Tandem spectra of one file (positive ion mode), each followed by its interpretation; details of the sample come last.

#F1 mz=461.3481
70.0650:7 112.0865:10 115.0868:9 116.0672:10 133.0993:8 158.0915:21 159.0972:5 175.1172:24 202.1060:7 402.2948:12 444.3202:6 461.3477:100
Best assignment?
Ion formula C26H45N4O3+; adduct and structure open. RT = 404 s.
Fragment ions: 70.0650 C4H8N+; 112.0865 C5H10N3+; 115.0868 C5H11N2O+; 158.0915 C6H12N3O2+; 444.3202 C26H42N3O3+; 461.3477 C26H45N4O3+ (precursor)

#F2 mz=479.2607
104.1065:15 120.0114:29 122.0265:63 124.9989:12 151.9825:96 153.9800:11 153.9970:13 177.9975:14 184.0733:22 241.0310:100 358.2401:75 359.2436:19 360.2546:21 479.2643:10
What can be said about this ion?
Ion formula C22H43N2O5S2+; adduct and structure open. Class: Carboxylic acids and derivatives. RT = 414 s.
Fragment ions: 104.1065 C5H14NO+; 120.0114 C3H6NO2S+; 122.0265 C3H8NO2S+; 151.9825 C3H6NO2S2+; 153.9800 C2H4NO5S+; 177.9975 C5H8NO2S2+; 184.0733 C9H12O4+•; 358.2401 C19H36NO3S+; 360.2546 C19H38NO3S+; 479.2643 C22H43N2O5S2+ (precursor)

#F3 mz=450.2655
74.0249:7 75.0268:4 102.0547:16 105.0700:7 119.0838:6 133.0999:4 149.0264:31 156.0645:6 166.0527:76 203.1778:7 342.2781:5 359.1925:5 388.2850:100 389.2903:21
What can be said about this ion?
Ion C23H41NNaO4S+, likely [M+Na]+ of C23H41NO4S; structure open. A better scan would help confirm this. RT = 438 s.
Fragment ions: 75.0268 C3H7S+; 102.0547 C4H8NO2+; 105.0700 C8H9+; 133.0999 C10H13+; 149.0264 C5H9O3S+; 156.0645 C7H10NO3+; 166.0527 C5H12NO3S+; 203.1778 C15H23+; 342.2781 C23H36NO+

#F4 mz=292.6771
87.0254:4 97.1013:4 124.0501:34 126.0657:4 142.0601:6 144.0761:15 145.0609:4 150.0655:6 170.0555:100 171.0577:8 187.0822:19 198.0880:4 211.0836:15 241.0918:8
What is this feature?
Unassigned. RT = 398 s

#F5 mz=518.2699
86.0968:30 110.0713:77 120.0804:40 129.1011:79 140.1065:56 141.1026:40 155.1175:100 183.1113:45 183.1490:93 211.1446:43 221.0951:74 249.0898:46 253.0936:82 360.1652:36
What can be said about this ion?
Small ions: 155.1175 C8H15N2O+, 141.1026 C7H13N2O+, 120.0804 C8H10N+, 86.0968 C5H12N+. Commonly read as 120.0804 (phenylalanine immonium), 86.0968 (leucine or isoleucine immonium), though other structures fit. RT = 268 s

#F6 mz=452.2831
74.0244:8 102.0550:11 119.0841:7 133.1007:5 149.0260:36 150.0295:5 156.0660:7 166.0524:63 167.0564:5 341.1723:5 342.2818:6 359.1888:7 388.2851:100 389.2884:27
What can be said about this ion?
Ion C25H42NO4S+, likely [M+H]+ of C25H41NO4S; structure open. RT = 439 s

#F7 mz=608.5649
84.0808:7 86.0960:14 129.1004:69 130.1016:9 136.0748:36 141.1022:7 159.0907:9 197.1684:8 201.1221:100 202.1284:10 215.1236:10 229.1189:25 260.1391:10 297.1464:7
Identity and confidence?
Small ions: 159.0907 C10H11N2+, 141.1022 C7H13N2O+, 86.0960 C5H12N+, 84.0808 C5H10N+. RT = 305 s

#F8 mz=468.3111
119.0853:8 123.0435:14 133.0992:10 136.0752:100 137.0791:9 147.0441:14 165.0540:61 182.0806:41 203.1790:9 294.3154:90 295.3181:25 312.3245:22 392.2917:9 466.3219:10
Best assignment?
Tentatively the lipid FA 20:4 amide of tyrosine (C29H41NO4, [M+H]+). RT = 472 s.
Fragment ions: 119.0853 C9H11+; 123.0435 C7H7O2+; 136.0752 C8H10NO+; 147.0441 C9H7O2+; 165.0540 C9H9O3+; 182.0806 C9H12NO3+; 203.1790 C15H23+; 392.2917 C27H38NO+

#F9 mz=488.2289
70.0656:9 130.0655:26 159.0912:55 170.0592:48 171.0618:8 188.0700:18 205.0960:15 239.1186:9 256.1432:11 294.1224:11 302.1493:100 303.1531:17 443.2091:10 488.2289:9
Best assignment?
[M+H]+ of C27H29N5O4; probably NC(Cc1c[nH]c2ccccc12)C(=O)N1CCCC1C(=O)NC(Cc1c[nH]c2ccccc12)C(=O)O or a near isomer. RT = 264 s.
Fragment ions: 70.0656 C4H8N+; 130.0655 C9H8N+; 159.0912 C10H11N2+; 170.0592 C11H8NO+; 188.0700 C11H10NO2+; 205.0960 C11H13N2O2+; 256.1432 C15H18N3O+; 294.1224 C17H16N3O2+; 302.1493 C16H20N3O3+; 488.2289 C27H30N5O4+ (precursor)
Structure candidates for C27H29N5O4 [M+H]+, most likely first: NC(Cc1c[nH]c2ccccc12)C(=O)N1CCCC1C(=O)NC(Cc1c[nH]c2ccccc12)C(=O)O, p=0.74; something else, p=0.26

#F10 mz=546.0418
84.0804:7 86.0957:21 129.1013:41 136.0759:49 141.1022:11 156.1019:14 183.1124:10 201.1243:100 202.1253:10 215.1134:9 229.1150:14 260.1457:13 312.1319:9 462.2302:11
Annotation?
Small ions: 156.1019 C8H14NO2+, 141.1022 C7H13N2O+, 136.0759 C8H10NO+, 86.0957 C5H12N+, 84.0804 C5H10N+. Commonly read as 136.0759 (tyrosine immonium), 86.0957 (leucine or isoleucine immonium), though other structures fit. RT = 306 s

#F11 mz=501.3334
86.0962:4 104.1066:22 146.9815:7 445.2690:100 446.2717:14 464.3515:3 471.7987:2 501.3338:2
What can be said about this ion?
Neutral losses: C4H8 to 445.2690. Small ions: 104.1066 C5H14NO+. Commonly read as 104.1066 (choline), though other structures fit. RT = 431 s

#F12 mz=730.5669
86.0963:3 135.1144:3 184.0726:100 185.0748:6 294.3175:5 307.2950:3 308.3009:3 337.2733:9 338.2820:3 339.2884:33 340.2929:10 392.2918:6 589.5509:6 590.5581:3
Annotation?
Ion formula probably C41H79NO7P+. The selected precursor is its M+2 isotope peak. RT = 558 s

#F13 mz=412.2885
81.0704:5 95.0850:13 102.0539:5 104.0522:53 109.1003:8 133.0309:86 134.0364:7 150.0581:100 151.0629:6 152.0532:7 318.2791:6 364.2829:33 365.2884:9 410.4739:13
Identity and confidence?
Tentatively the lipid FA 18:2 amide of methionine (C23H41NO3S, [M+H]+). RT = 498 s.
Fragment ions: 81.0704 C6H9+; 95.0850 C7H11+; 102.0539 C4H8NO2+; 104.0522 C4H10NS+; 109.1003 C8H13+; 133.0309 C5H9O2S+; 150.0581 C5H12NO2S+; 152.0532 C8H10NS+; 318.2791 C21H36NO+; 364.2829 C22H38NO3+

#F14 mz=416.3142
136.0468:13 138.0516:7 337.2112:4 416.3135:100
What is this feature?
Ion formula C24H43NNaO3+; adduct and structure open. Another ion of the same compound would help confirm this. RT = 517 s

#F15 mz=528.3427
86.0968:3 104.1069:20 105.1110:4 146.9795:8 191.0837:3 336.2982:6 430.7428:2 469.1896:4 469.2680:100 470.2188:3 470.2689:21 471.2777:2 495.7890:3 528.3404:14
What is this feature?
Likely the lipid LPC O-18:2 (C26H52NO6P, [M+Na]+). RT = 418 s.
Fragment ions: 104.1069 C5H14NO+; 469.2680 C23H43NaO6P+; 528.3404 C26H52NNaO6P+ (precursor)

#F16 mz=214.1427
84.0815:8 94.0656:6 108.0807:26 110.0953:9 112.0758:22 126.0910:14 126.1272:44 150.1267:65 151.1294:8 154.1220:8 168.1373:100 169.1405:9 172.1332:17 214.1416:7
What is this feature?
Tentatively 4-methyl-2-[[(Z)-4-oxopent-2-en-2-yl]amino]pentanoic acid, CC(=O)C=C(C)NC(CC(C)C)C(=O)O or a related isomer (C11H19NO3, [M+H]+). Class: Carboxylic acids and derivatives. RT = 282 s.
Fragment ions: 94.0656 C6H8N+; 108.0807 C7H10N+; 110.0953 C7H12N+; 112.0758 C6H10NO+; 126.0910 C7H12NO+; 126.1272 C8H16N+; 150.1267 C10H16N+; 154.1220 C9H16NO+; 168.1373 C10H18NO+; 172.1332 C9H18NO2+; 214.1416 C11H20NO3+ (precursor)
Structure candidates for C11H19NO3 [M+H]+, most likely first: 4-methyl-2-[[(Z)-4-oxopent-2-en-2-yl]amino]pentanoic acid, CC(=O)C=C(C)NC(CC(C)C)C(=O)O, p=0.53; 2-acetamido-3-propylhex-2-enoic acid, CCCC(CCC)=C(NC(C)=O)C(=O)O, p=0.06; N-methyl-N-[(3R)-5-methyl-2-oxohexan-3-yl]-2-oxopropanamide, CC(=O)C(=O)N(C)C(CC(C)C)C(C)=O, p=0.04; something else, p=0.37

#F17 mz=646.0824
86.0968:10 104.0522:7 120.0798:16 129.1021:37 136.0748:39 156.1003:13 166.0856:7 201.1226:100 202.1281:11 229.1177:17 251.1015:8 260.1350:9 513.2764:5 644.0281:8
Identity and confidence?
Small ions: 129.1021 C6H13N2O+, 120.0798 C8H10N+, 86.0968 C5H12N+. Commonly read as 120.0798 (phenylalanine immonium), though other structures fit. RT = 320 s

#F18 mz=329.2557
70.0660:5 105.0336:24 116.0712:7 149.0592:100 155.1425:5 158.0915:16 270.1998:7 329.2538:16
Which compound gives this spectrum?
Small ions: 158.0915 C6H12N3O2+. Candidate ion formulas, none certain: C16H33N4O3+ (74% of fragment height). RT = 300 s

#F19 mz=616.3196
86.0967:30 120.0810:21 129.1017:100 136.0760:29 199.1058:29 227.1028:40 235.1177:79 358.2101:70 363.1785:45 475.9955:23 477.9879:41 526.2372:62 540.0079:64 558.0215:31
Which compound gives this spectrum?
Small ions: 136.0760 C8H10NO+, 120.0810 C8H10N+, 86.0967 C5H12N+. Commonly read as 136.0760 (tyrosine immonium), 120.0810 (phenylalanine immonium), 86.0967 (leucine or isoleucine immonium), though other structures fit. RT = 260 s

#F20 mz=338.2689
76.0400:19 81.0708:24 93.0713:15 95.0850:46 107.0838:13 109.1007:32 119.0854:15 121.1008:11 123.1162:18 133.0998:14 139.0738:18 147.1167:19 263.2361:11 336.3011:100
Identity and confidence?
Ion formula C20H36NO3+; adduct and structure open. RT = 466 s.
Fragment ions: 76.0400 C2H6NO2+; 95.0850 C7H11+; 109.1007 C8H13+; 119.0854 C9H11+; 121.1008 C9H13+; 123.1162 C9H15+; 133.0998 C10H13+; 147.1167 C11H15+; 263.2361 C18H31O+

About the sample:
Source given for the study: food metagenome
Acquired on: maXis
Sample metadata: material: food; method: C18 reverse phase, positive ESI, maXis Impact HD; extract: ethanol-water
Data set: GFOP - Food - Plate1-26;28
Tags: Food, Global FoodOmics, GFOP, Beverage
Repository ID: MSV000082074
